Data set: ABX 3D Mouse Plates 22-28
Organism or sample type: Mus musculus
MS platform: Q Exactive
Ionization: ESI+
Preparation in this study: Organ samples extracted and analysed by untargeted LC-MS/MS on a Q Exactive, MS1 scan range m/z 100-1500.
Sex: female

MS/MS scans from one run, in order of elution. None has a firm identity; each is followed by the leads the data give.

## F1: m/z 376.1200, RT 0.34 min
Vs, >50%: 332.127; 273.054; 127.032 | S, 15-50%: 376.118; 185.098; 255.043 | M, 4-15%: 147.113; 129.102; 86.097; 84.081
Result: Low-mass fragments fit 147.113 C6H15N2O2+, 129.102 C6H13N2O+, 86.097 C5H12N+, 84.081 C5H10N+.

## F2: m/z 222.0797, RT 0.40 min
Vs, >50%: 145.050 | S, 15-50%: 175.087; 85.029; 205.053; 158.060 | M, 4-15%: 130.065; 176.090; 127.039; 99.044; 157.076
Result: Composition C8H16NO4S+; not identified further. A better scan would help confirm this. (p = 0.95).
Peak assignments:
  205.053 C8H13O4S+ loss of NH3
  145.050 C6H9O4+ loss of C2H7NS
  127.039 C6H7O3+ loss of C2H9NOS
  99.044 C5H7O2+
  85.029 C4H5O2+

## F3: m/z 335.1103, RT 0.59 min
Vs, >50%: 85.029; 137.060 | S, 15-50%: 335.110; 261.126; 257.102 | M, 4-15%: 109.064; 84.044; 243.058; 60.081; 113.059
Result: Low-mass fragments fit 85.029 C4H5O2+, 84.044 C4H6NO+, 60.081 C3H10N+. Often a marker: 85.029 (the acylcarnitine marker); isomers are possible.

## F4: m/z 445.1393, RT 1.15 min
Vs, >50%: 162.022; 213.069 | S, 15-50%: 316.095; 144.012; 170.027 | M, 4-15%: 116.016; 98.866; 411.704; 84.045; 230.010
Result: Ion formula probably C17H25N4O8S+. (p = 0.55).
Peak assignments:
  316.095 C12H18N3O5S+
  170.027 C7H8NO2S+
  162.022 C5H8NO3S+
  144.012 C5H6NO2S+
  116.016 C4H6NOS+
  84.045 C4H6NO+

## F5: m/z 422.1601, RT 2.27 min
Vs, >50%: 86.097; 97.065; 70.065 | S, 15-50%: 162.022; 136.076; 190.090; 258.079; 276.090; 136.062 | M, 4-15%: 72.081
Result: C16H28N3O8S+; most likely C16H27N3O8S as [M+H]+. No structure assigned. Class: Carboxylic acids and derivatives. A better scan would help confirm this. (p = 0.83).
Peak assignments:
  276.090 C11H18NO5S+
  258.079 C11H16NO4S+
  190.090 C8H16NO2S+
  162.022 C5H8NO3S+
  136.076 C8H10NO+
  97.065 C6H9O+
  86.097 C5H12N+
  72.081 C4H10N+
  70.065 C4H8N+

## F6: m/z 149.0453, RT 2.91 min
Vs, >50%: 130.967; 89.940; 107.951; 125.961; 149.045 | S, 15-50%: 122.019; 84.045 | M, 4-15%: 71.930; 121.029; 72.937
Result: Low-mass fragments fit 84.045 C4H6NO+. Often a marker: 84.045 (glutamate or glutamine fragment); isomers are possible.

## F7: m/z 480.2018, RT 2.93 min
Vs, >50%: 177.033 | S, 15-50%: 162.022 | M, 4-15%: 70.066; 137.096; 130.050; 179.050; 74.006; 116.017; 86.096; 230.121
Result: Low-mass fragments fit 137.096 C9H13O+, 130.050 C5H8NO3+, 86.096 C5H12N+, 70.066 C4H8N+.

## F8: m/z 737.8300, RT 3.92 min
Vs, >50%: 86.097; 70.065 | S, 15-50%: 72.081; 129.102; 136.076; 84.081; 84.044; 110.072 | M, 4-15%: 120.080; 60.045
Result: Low-mass fragments fit 136.076 C8H10NO+, 129.102 C6H13N2O+, 120.080 C8H10N+, 86.097 C5H12N+, 84.081 C5H10N+, 84.044 C4H6NO+, 72.081 C4H10N+, 70.065 C4H8N+, 60.045 C2H6NO+. Often a marker: 136.076 (tyrosine immonium), 86.097 (leucine or isoleucine immonium), 84.081 (lysine or pipecolate immonium); isomers are possible.

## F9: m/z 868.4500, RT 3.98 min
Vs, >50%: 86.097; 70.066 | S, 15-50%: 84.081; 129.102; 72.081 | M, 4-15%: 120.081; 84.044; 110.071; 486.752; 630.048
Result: Low-mass fragments fit 129.102 C6H13N2O+, 120.081 C8H10N+, 110.071 C5H8N3+, 86.097 C5H12N+, 84.081 C5H10N+, 84.044 C4H6NO+, 72.081 C4H10N+, 70.066 C4H8N+. Often a marker: 86.097 (leucine or isoleucine immonium), 84.081 (lysine or pipecolate immonium), 70.066 (proline immonium); isomers are possible.

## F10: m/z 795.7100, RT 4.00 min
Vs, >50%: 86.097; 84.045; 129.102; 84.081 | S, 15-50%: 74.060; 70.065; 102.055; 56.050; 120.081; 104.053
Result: Low-mass fragments fit 129.102 C6H13N2O+, 120.081 C8H10N+, 102.055 C4H8NO2+, 86.097 C5H12N+, 84.081 C5H10N+, 84.045 C4H6NO+, 74.060 C3H8NO+, 70.065 C4H8N+, 56.050 C3H6N+. Often a marker: 120.081 (phenylalanine immonium), 86.097 (leucine or isoleucine immonium), 84.081 (lysine or pipecolate immonium); isomers are possible.

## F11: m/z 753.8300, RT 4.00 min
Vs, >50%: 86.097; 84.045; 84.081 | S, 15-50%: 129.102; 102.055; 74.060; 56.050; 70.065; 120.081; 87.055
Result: Low-mass fragments fit 129.102 C6H13N2O+, 120.081 C8H10N+, 102.055 C4H8NO2+, 87.055 C3H7N2O+, 86.097 C5H12N+, 84.081 C5H10N+, 84.045 C4H6NO+, 74.060 C3H8NO+, 70.065 C4H8N+, 56.050 C3H6N+. Often a marker: 120.081 (phenylalanine immonium), 86.097 (leucine or isoleucine immonium), 84.081 (lysine or pipecolate immonium); isomers are possible.

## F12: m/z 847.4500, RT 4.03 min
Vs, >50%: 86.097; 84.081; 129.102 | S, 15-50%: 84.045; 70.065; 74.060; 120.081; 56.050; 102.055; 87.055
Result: Low-mass fragments fit 129.102 C6H13N2O+, 120.081 C8H10N+, 102.055 C4H8NO2+, 87.055 C3H7N2O+, 86.097 C5H12N+, 84.081 C5H10N+, 84.045 C4H6NO+, 74.060 C3H8NO+, 70.065 C4H8N+, 56.050 C3H6N+. Often a marker: 120.081 (phenylalanine immonium), 86.097 (leucine or isoleucine immonium), 84.081 (lysine or pipecolate immonium); isomers are possible.

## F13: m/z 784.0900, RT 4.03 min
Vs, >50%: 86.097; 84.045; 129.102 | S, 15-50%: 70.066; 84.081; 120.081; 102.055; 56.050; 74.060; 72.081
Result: Low-mass fragments fit 129.102 C6H13N2O+, 120.081 C8H10N+, 102.055 C4H8NO2+, 86.097 C5H12N+, 84.081 C5H10N+, 84.045 C4H6NO+, 74.060 C3H8NO+, 72.081 C4H10N+, 70.066 C4H8N+, 56.050 C3H6N+. Often a marker: 120.081 (phenylalanine immonium), 86.097 (leucine or isoleucine immonium), 84.081 (lysine or pipecolate immonium); isomers are possible.

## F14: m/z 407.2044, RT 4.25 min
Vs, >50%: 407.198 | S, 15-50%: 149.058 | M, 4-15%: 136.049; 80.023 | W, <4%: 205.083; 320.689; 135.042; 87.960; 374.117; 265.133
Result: Ranked ion formulas (unconfirmed): C20H32NaO7+, score 0.14.

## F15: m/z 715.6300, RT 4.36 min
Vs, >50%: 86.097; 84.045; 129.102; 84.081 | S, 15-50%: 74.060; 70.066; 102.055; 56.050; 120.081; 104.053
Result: Low-mass fragments fit 129.102 C6H13N2O+, 120.081 C8H10N+, 102.055 C4H8NO2+, 86.097 C5H12N+, 84.081 C5H10N+, 84.045 C4H6NO+, 74.060 C3H8NO+, 70.066 C4H8N+, 56.050 C3H6N+. Often a marker: 120.081 (phenylalanine immonium), 86.097 (leucine or isoleucine immonium), 84.081 (lysine or pipecolate immonium); isomers are possible.

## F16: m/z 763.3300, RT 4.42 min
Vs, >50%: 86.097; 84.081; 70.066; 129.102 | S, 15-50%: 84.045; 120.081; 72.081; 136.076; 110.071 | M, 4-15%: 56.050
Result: Low-mass fragments fit 136.076 C8H10NO+, 129.102 C6H13N2O+, 120.081 C8H10N+, 110.071 C5H8N3+, 86.097 C5H12N+, 84.081 C5H10N+, 84.045 C4H6NO+, 72.081 C4H10N+, 70.066 C4H8N+, 56.050 C3H6N+. Often a marker: 136.076 (tyrosine immonium), 120.081 (phenylalanine immonium), 110.071 (histidine immonium); isomers are possible.

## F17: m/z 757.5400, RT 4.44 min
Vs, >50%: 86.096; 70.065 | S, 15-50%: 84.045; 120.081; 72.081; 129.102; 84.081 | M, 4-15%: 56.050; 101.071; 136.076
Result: Low-mass fragments fit 136.076 C8H10NO+, 129.102 C6H13N2O+, 120.081 C8H10N+, 101.071 C4H9N2O+, 86.096 C5H12N+, 84.081 C5H10N+, 84.045 C4H6NO+, 72.081 C4H10N+, 70.065 C4H8N+, 56.050 C3H6N+. Often a marker: 120.081 (phenylalanine immonium), 86.096 (leucine or isoleucine immonium), 84.081 (lysine or pipecolate immonium); isomers are possible.

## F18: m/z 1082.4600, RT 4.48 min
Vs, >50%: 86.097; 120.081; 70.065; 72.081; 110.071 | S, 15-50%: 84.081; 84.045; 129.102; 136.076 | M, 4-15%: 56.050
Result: Low-mass fragments fit 136.076 C8H10NO+, 129.102 C6H13N2O+, 120.081 C8H10N+, 110.071 C5H8N3+, 86.097 C5H12N+, 84.081 C5H10N+, 84.045 C4H6NO+, 72.081 C4H10N+, 70.065 C4H8N+, 56.050 C3H6N+. Often a marker: 136.076 (tyrosine immonium), 120.081 (phenylalanine immonium), 110.071 (histidine immonium); isomers are possible.

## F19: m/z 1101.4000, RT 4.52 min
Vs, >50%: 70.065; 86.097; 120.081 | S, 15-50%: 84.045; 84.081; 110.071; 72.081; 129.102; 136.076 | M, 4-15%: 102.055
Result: Low-mass fragments fit 136.076 C8H10NO+, 129.102 C6H13N2O+, 120.081 C8H10N+, 110.071 C5H8N3+, 102.055 C4H8NO2+, 86.097 C5H12N+, 84.081 C5H10N+, 84.045 C4H6NO+, 72.081 C4H10N+, 70.065 C4H8N+. Often a marker: 136.076 (tyrosine immonium), 120.081 (phenylalanine immonium), 110.071 (histidine immonium); isomers are possible.

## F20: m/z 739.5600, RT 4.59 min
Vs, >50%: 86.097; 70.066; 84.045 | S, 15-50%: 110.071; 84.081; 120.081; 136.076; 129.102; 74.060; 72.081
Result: Low-mass fragments fit 136.076 C8H10NO+, 129.102 C6H13N2O+, 120.081 C8H10N+, 110.071 C5H8N3+, 86.097 C5H12N+, 84.081 C5H10N+, 84.045 C4H6NO+, 74.060 C3H8NO+, 72.081 C4H10N+, 70.066 C4H8N+. Often a marker: 136.076 (tyrosine immonium), 120.081 (phenylalanine immonium), 110.071 (histidine immonium); isomers are possible.

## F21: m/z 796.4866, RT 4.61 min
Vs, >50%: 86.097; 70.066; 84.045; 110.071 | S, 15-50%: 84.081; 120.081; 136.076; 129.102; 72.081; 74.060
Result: Low-mass fragments fit 136.076 C8H10NO+, 129.102 C6H13N2O+, 120.081 C8H10N+, 110.071 C5H8N3+, 86.097 C5H12N+, 84.081 C5H10N+, 84.045 C4H6NO+, 74.060 C3H8NO+, 72.081 C4H10N+, 70.066 C4H8N+. Often a marker: 136.076 (tyrosine immonium), 120.081 (phenylalanine immonium), 110.071 (histidine immonium); isomers are possible.

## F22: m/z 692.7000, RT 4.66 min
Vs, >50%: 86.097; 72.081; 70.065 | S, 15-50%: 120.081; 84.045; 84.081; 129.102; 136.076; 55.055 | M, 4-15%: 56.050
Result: Low-mass fragments fit 136.076 C8H10NO+, 129.102 C6H13N2O+, 120.081 C8H10N+, 86.097 C5H12N+, 84.081 C5H10N+, 84.045 C4H6NO+, 72.081 C4H10N+, 70.065 C4H8N+, 56.050 C3H6N+, 55.055 C4H7+. Often a marker: 136.076 (tyrosine immonium), 120.081 (phenylalanine immonium), 86.097 (leucine or isoleucine immonium); isomers are possible. Ranked ion formulas (unconfirmed): C44H90N3O2+, score 0.13.

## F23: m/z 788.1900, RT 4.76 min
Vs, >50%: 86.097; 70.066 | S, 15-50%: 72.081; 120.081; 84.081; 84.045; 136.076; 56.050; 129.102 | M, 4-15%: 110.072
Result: Low-mass fragments fit 136.076 C8H10NO+, 129.102 C6H13N2O+, 120.081 C8H10N+, 86.097 C5H12N+, 84.081 C5H10N+, 84.045 C4H6NO+, 72.081 C4H10N+, 70.066 C4H8N+, 56.050 C3H6N+. Often a marker: 136.076 (tyrosine immonium), 120.081 (phenylalanine immonium), 86.097 (leucine or isoleucine immonium); isomers are possible.

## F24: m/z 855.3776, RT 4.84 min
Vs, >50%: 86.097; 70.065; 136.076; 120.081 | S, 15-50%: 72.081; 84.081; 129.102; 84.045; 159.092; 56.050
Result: Low-mass fragments fit 159.092 C10H11N2+, 136.076 C8H10NO+, 129.102 C6H13N2O+, 120.081 C8H10N+, 86.097 C5H12N+, 84.081 C5H10N+, 84.045 C4H6NO+, 72.081 C4H10N+, 70.065 C4H8N+, 56.050 C3H6N+. Often a marker: 159.092 (tryptophan immonium), 136.076 (tyrosine immonium), 120.081 (phenylalanine immonium); isomers are possible.

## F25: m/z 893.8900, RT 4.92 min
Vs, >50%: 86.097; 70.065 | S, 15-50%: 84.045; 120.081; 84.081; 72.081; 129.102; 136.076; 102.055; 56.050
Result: Low-mass fragments fit 120.081 C8H10N+, 102.055 C4H8NO2+, 86.097 C5H12N+, 84.081 C5H10N+, 84.045 C4H6NO+, 72.081 C4H10N+, 70.065 C4H8N+, 56.050 C3H6N+. Often a marker: 120.081 (phenylalanine immonium), 86.097 (leucine or isoleucine immonium), 84.081 (lysine or pipecolate immonium); isomers are possible.

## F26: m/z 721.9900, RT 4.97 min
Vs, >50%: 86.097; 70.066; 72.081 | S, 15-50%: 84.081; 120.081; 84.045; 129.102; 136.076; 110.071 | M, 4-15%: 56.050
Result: Low-mass fragments fit 136.076 C8H10NO+, 129.102 C6H13N2O+, 120.081 C8H10N+, 110.071 C5H8N3+, 86.097 C5H12N+, 84.081 C5H10N+, 84.045 C4H6NO+, 72.081 C4H10N+, 70.066 C4H8N+, 56.050 C3H6N+. Often a marker: 136.076 (tyrosine immonium), 120.081 (phenylalanine immonium), 110.071 (histidine immonium); isomers are possible.

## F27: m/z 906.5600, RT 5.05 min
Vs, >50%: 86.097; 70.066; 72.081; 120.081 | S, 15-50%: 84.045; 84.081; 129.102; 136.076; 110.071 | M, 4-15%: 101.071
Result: Low-mass fragments fit 136.076 C8H10NO+, 129.102 C6H13N2O+, 120.081 C8H10N+, 110.071 C5H8N3+, 101.071 C4H9N2O+, 86.097 C5H12N+, 84.081 C5H10N+, 84.045 C4H6NO+, 72.081 C4H10N+, 70.066 C4H8N+. Often a marker: 136.076 (tyrosine immonium), 120.081 (phenylalanine immonium), 110.071 (histidine immonium); isomers are possible.

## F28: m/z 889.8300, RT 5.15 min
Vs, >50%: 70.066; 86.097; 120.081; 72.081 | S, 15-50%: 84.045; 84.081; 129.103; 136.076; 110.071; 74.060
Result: Low-mass fragments fit 136.076 C8H10NO+, 129.103 C6H13N2O+, 120.081 C8H10N+, 110.071 C5H8N3+, 86.097 C5H12N+, 84.081 C5H10N+, 84.045 C4H6NO+, 74.060 C3H8NO+, 72.081 C4H10N+, 70.066 C4H8N+. Often a marker: 136.076 (tyrosine immonium), 120.081 (phenylalanine immonium), 110.071 (histidine immonium); isomers are possible.

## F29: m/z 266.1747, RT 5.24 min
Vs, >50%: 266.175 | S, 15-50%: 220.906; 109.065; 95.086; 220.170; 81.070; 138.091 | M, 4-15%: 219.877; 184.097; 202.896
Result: Composition C15H24NO3+; not identified further. (p = 0.99).
Peak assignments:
  266.175 C15H24NO3+ (precursor)
  220.170 C14H22NO+ loss of CH2O2
  184.097 C9H14NO3+ loss of C6H10
  138.091 C8H12NO+
  109.065 C7H9O+
  95.086 C7H11+
  81.070 C6H9+

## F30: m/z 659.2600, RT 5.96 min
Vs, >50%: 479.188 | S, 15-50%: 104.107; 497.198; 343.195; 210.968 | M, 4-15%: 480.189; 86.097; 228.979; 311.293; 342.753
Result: Low-mass fragments fit 104.107 C5H14NO+, 86.097 C5H12N+. Often a marker: 104.107 (choline); isomers are possible.

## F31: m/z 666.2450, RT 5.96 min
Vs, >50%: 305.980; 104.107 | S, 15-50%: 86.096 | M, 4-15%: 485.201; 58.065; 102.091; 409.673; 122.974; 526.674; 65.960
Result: Low-mass fragments fit 104.107 C5H14NO+, 102.091 C5H12NO+, 86.096 C5H12N+, 58.065 C3H8N+. Often a marker: 104.107 (choline), 86.096 (leucine or isoleucine immonium); isomers are possible.

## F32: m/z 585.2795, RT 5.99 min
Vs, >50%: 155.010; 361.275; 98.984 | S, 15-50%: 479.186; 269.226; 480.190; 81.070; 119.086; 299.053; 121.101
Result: A weak lead: LPI 20:4, C29H49O12P, [M+H-2H2O]+. (p = 0.57).
Peak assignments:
  480.190 C24H33O8P+•
  361.275 C23H37O3+
  299.053 C9H16O9P+
  269.226 C20H29+
  155.010 C3H8O5P+
  121.101 C9H13+
  119.086 C9H11+
  98.984 H4O4P+
  81.070 C6H9+

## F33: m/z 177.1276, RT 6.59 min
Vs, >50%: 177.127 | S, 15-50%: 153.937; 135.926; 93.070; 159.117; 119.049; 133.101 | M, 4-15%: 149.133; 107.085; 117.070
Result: Composition C12H17O+; not identified further. (p = 1.00).
Peak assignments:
  177.127 C12H17O+ (precursor)
  159.117 C12H15+ loss of H2O
  149.133 C11H17+ loss of CO
  133.101 C10H13+ loss of C2H4O
  119.049 C8H7O+ loss of C4H10
  117.070 C9H9+ loss of C3H8O
  107.085 C8H11+ loss of C4H6O
  93.070 C7H9+ loss of C5H8O

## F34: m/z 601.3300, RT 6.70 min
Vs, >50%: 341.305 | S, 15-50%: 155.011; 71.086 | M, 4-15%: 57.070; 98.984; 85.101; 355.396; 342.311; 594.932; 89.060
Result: Low-mass fragments fit 89.060 C4H9O2+, 85.101 C6H13+, 71.086 C5H11+, 57.070 C4H9+.
